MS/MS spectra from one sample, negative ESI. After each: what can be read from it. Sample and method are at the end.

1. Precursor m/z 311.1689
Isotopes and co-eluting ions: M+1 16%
77.7903 (1);
183.0113 (6) "C8H7O3S-";
217.5936 (1);
311.1690 (100) "precursor"
Call: Ion C17H27O3S-, likely [M-H]- of C17H28O3S; structure open. Likely class: Benzene and substituted derivatives. This scan alone may not settle the call. (p = 0.93). Observed at 0.7 min. CE 30.
Candidates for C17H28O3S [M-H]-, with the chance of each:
4-undecan-3-ylbenzenesulfonic acid, CCCCCCCCC(CC)c1ccc(S(=O)(=O)O)cc1, p=0.12
4-undecan-6-ylbenzenesulfonic acid, CCCCCC(CCCCC)c1ccc(S(=O)(=O)O)cc1, p=0.10
C11-LAS, CCCCCCC(CCCC)c1ccc(S(=O)(=O)O)cc1, p=0.06
4-undecan-2-ylbenzenesulfonic acid, CCCCCCCCCC(C)c1ccc(S(=O)(=O)O)cc1, p=0.06
not listed, p=0.66

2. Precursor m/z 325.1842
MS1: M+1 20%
161.0101 (1);
183.0117 (4) "C8H7O3S-";
220.3963 (1);
325.1843 (100) "precursor"
Call: Ion C18H29O3S-, likely [M-H]- of C18H30O3S; structure open. Likely class: Benzene and substituted derivatives. This scan alone may not settle the call. (p = 0.93). Observed at 0.8 min. CE 30.
Candidates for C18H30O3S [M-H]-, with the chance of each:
4-dodecan-3-ylbenzenesulfonic acid, CCCCCCCCCC(CC)c1ccc(S(=O)(=O)O)cc1, p=0.16
4-dodecan-6-ylbenzenesulfonic acid, CCCCCCC(CCCCC)c1ccc(S(=O)(=O)O)cc1, p=0.11
4-dodecan-2-ylbenzenesulfonic acid, CCCCCCCCCCC(C)c1ccc(S(=O)(=O)O)cc1, p=0.06
Dodecylbenzenesulfonic acid, CCCCCCCCCCCCc1ccc(S(=O)(=O)O)cc1, p=0.05
not listed, p=0.62

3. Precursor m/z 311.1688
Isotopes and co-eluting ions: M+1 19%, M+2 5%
183.0120 (2) "C8H7O3S-";
184.0193 (2) "C8H8O3S-•";
311.1688 (100) "precursor"
Call: Ion C17H27O3S-, likely [M-H]- of C17H28O3S; structure open. Likely class: Benzene and substituted derivatives. (p = 1.00). Observed at 0.7 min. CE 30.
Candidates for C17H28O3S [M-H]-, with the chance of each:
4-undecan-2-ylbenzenesulfonic acid, CCCCCCCCCC(C)c1ccc(S(=O)(=O)O)cc1, p=0.19
not listed, p=0.81

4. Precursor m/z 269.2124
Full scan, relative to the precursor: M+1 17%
209.0650 (1);
225.2227 (1) "C15H29O-";
269.2128 (100) "precursor"
Call: Ion C16H29O3-, likely [M-H]- of C16H30O3; structure open. Likely class: Fatty Acyls. This scan alone may not settle the call. (p = 0.92). Observed at 0.7 min. CE 30.

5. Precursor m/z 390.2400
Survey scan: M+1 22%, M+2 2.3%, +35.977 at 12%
175.0140 (1);
232.0849 (1) "C12H12N2O3-•";
305.1737 (1) "C16H23N3O3-•";
372.2294 (2) "C21H30N3O3-";
390.2399 (100) "precursor"
Call: Ion C21H32N3O4-, likely [M-H]- of C21H33N3O4; structure open. (p = 0.89). Observed at 0.7 min. CE 30.
Candidates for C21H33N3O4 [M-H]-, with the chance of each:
CC(C)(C)C(=O)Nc1cc(NC(=O)C(C)(C)C)c(O)c(NC(=O)C(C)(C)C)c1 (in silico), p=0.14
CC(C)(C)NC(=O)c1cc(NC(=O)C(C)(C)C)c(O)c(NC(=O)C(C)(C)C)c1, p=0.06
CC(C)(C)NC(=O)c1cc(NC(=O)C(C)(C)C)cc(NC(=O)C(C)(C)C)c1O, p=0.03
not listed, p=0.77

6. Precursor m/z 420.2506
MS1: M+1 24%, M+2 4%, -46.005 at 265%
213.8314 (3);
213.8574 (1);
374.2452 (100) "C21H32N3O3-";
374.2873 (2)
Call: Ion formula probably C22H34N3O5-. This scan alone may not settle the call. (p = 0.81). Observed at 0.6 min. CE 30.

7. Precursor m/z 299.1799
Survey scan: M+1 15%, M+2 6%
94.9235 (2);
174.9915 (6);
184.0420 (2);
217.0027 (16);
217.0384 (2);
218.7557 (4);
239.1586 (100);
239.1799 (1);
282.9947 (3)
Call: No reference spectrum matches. Tentative formulas, best first: C15H27N2O2S-, score 0.42. Losses from the precursor: C2H4O2 to 239.1586. Observed at 0.7 min. CE 30.

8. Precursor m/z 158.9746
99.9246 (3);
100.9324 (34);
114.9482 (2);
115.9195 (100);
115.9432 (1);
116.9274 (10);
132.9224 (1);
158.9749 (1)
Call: Likely inorganic or metal-containing ion. (p = 0.80). Observed at 0.7 min. CE 30.

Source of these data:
Organism: Homo sapiens
Instrument: Thermo Q Exactive HF hybrid Orbitrap
Preparation in this study: Cells extracted with methanol/MTBE; reversed-phase CSH C18 UHPLC with Q Exactive HF Orbitrap, positive and negative ESI; MS-DIAL processing.
Sample: material: iPSC-derived cardiomyocytes; method: reversed phase C18, negative mode; time: 12 days; genotype: wild type; mass range: lowmz; treatment: fatty acid supplementation
Study: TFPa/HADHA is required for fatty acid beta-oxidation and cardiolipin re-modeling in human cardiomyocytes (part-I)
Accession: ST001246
